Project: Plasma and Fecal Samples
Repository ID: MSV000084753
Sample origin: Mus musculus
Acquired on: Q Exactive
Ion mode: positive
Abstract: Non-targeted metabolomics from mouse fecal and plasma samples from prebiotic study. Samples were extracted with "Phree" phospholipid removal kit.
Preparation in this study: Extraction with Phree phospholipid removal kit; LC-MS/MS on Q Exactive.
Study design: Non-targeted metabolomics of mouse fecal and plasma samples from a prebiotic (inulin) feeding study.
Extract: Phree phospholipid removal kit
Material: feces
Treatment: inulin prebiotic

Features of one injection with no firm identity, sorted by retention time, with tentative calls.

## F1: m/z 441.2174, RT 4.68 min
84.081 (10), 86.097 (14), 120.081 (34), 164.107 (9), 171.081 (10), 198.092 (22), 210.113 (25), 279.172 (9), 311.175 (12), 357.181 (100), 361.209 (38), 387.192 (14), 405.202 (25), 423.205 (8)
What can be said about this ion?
Small ions: 164.107 C10H14NO+, 120.081 C8H10N+, 86.097 C5H12N+, 84.081 C5H10N+. Formula: undetermined. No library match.

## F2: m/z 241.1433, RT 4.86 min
81.071 (28, C6H9+), 89.043 (100), 93.070 (21, C7H9+), 95.086 (20, C7H11+), 121.065 (50, C8H9O+), 145.101 (25, C11H13+ loss of C2H8O4), 159.117 (39, C12H15+ loss of CH6O4), 169.101 (23, C13H13+ loss of H8O4), 177.128 (44, C12H17O+ loss of CH2O2 + H2O), 187.112 (48, C13H15O+ loss of 3 H2O), 196.133 (23), 205.123 (89, C13H17O2+ loss of 2 H2O), 223.133 (35, C13H19O3+ loss of H2O), 241.144 (50, C13H21O4+ precursor)
What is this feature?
Ion C13H21O4+, likely [M+H]+ of C13H20O4; structure open. Estimated probability 0.79.

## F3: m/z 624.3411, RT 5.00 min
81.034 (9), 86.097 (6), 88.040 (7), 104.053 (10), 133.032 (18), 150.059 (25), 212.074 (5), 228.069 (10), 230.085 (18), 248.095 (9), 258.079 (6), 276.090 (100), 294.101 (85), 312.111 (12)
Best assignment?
Small ions: 88.040 C3H6NO2+, 86.097 C5H12N+, 81.034 C5H5O+. Formula: undetermined. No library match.

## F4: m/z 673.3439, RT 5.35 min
84.082 (4, C5H10N+), 86.097 (4, C5H12N+), 116.071 (6, C5H10NO2+), 301.154 (6), 319.163 (8), 364.222 (6, C17H31N3NaO4+), 368.234 (5, C22H30N3O2+), 414.237 (9, C21H33N3NaO4+), 456.245 (7), 511.290 (21, C26H40N4NaO5+), 553.302 (27), 637.321 (10), 655.333 (5, C32H48N4NaO9+ loss of H2O), 673.342 (100, C32H50N4NaO10+ precursor)
Which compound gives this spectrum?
Ion C32H50N4NaO10+, likely [M+Na]+ of C32H50N4O10; structure open. Estimated probability 0.85.
Candidates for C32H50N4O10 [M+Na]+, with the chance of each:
- CC(C)CC(NC(=O)C(Cc1ccccc1)NCC(=O)C(O)C(O)C(O)CO)C(=O)NC(CC(C)C)C(=O)N1CCCC1C(=O)O (in silico) 6%
- CCC(C)C(NC(=O)C(Cc1ccccc1)NCC(=O)C(O)C(O)C(O)CO)C(=O)NC(CC(C)C)C(=O)N1CCCC1C(=O)O (in silico) 3%
- CCC(C)C(NC(=O)C(CC(C)C)NC(=O)C(Cc1ccccc1)NCC(=O)C(O)C(O)C(O)CO)C(=O)N1CCCC1C(=O)O (in silico) 3%
- not listed 88%

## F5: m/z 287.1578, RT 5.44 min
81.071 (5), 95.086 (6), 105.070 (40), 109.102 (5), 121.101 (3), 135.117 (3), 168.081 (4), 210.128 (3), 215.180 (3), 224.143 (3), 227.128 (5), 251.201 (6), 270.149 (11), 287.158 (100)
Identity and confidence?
Small ions: 135.117 C10H15+, 121.101 C9H13+, 109.102 C8H13+, 105.070 C8H9+, 95.086 C7H11+, 81.071 C6H9+. Tentative formulas, best first: C17H23N2S+ (score 0.34, explains 74%). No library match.

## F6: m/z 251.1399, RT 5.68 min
80.050 (14, C5H6N+), 94.066 (15, C6H8N+), 98.097 (15, C6H12N+), 120.045 (4), 121.076 (12, C7H9N2+), 134.097 (2), 135.055 (6, C7H7N2O+), 137.071 (11, C7H9N2O+), 144.102 (3), 148.112 (4), 149.071 (27, C8H9N2O+), 177.139 (13, C11H17N2+ loss of C2H2O3), 205.134 (100, C12H17N2O+ loss of CH2O2), 251.140 (13, C13H19N2O3+ precursor)
Best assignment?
Ion C13H19N2O3+, likely [M+H]+ of C13H18N2O3; structure open. Estimated probability 0.73.

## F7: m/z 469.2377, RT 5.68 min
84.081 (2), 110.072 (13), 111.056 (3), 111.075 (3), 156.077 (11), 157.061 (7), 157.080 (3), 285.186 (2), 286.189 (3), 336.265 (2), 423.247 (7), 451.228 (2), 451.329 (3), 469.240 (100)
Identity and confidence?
Losses from the precursor: H2O to 451.228. Small ions: 157.061 C6H9N2O3+, 156.077 C6H10N3O2+, 111.056 C5H7N2O+, 84.081 C5H10N+. Formula: undetermined. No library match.

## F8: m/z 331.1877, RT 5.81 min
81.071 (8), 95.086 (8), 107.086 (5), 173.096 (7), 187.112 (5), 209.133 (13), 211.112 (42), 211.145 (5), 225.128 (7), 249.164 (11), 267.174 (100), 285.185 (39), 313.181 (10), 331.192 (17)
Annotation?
Ion formula probably C18H28NaO4+. This ion alone may not settle the call.

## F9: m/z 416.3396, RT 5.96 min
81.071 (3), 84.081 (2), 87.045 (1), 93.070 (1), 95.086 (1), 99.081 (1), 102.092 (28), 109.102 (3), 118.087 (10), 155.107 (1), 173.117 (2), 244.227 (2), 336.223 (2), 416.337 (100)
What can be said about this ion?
Small ions: 118.087 C5H12NO2+, 109.102 C8H13+, 102.092 C5H12NO+, 99.081 C6H11O+, 95.086 C7H11+, 87.045 C4H7O2+, 84.081 C5H10N+, 81.071 C6H9+. Formula: undetermined. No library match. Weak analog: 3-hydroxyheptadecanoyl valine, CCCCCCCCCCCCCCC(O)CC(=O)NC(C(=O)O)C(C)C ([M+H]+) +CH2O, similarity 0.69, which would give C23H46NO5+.

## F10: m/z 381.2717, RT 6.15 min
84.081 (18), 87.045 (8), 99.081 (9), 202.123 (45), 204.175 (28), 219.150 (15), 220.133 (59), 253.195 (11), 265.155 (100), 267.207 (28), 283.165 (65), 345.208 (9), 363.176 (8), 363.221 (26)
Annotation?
Small ions: 99.081 C6H11O+, 87.045 C4H7O2+, 84.081 C5H10N+. Formula: undetermined. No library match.

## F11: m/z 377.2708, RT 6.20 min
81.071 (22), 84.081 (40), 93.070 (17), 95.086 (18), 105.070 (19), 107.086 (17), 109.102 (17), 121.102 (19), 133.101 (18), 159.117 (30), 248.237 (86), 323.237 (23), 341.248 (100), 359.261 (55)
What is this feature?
Losses from the precursor: H2O to 359.261. Small ions: 159.117 C12H15+, 133.101 C10H13+, 121.102 C9H13+, 109.102 C8H13+, 107.086 C8H11+, 105.070 C8H9+, 95.086 C7H11+, 93.070 C7H9+, 84.081 C5H10N+, 81.071 C6H9+. Formula: undetermined. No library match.

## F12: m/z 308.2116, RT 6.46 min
81.071 (2), 95.086 (2), 144.081 (63, C10H10N+), 147.044 (9), 148.048 (8), 165.139 (46, C10H17N2+), 177.139 (3, C11H17N2+), 220.133 (2), 221.137 (6), 222.185 (3), 238.133 (2), 290.179 (2), 290.212 (3), 308.211 (100, C20H26N3+ precursor)
What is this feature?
Ion formula probably C20H26N3+. Class: Indoles and derivatives. Estimated probability 0.56.
Candidates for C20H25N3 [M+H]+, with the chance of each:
- Nitrarine, c1ccc2c3c([nH]c2c1)C1C2CCC(C4CCCNC42)N1CC3 35%
- CCC1(CCC#N)CCCN2CCc3c([nH]c4ccccc34)C21 8%
- CCC1(C(C)C#N)CCCN2CCc3c([nH]c4ccccc34)C21 4%
- not listed 53%

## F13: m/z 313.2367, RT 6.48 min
81.071 (55, C6H9+), 93.070 (43, C7H9+), 95.086 (41, C7H11+), 97.102 (30, C7H13+), 107.086 (35, C8H11+), 109.102 (88, C8H13+), 121.102 (32, C9H13+), 139.112 (35, C9H15O+), 172.076 (100), 173.118 (58, C9H17O3+), 200.071 (54), 267.149 (93), 277.217 (92, C18H29O2+ loss of 2 H2O), 295.226 (63, C18H31O3+ loss of H2O)
Identity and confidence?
Ion formula C18H33O4+; adduct and structure open. Estimated probability 1.00.

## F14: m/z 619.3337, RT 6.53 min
120.081 (21, C8H10N+), 138.055 (11, C7H8NO2+), 154.086 (10, C8H12NO2+), 205.134 (8, C12H17N2O+), 249.160 (11, C14H21N2O2+), 269.150 (17, C13H21N2O4+), 295.165 (16, C15H23N2O4+), 313.176 (90, C15H25N2O5+), 340.187 (20, C16H26N3O5+), 414.239 (11, C23H32N3O4+), 442.235 (7, C24H32N3O5+), 460.245 (100, C24H34N3O6+), 488.239 (29, C25H34N3O7+), 619.327 (19)
Which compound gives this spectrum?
Ion formula probably C31H47N4O9+. Estimated probability 0.67.

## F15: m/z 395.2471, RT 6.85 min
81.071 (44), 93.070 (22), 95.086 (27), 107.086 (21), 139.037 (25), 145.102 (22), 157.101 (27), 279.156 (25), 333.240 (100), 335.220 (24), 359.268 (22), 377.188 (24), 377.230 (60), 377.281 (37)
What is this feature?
Small ions: 157.101 C12H13+, 145.102 C11H13+, 107.086 C8H11+, 95.086 C7H11+, 93.070 C7H9+, 81.071 C6H9+. Formula: undetermined. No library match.
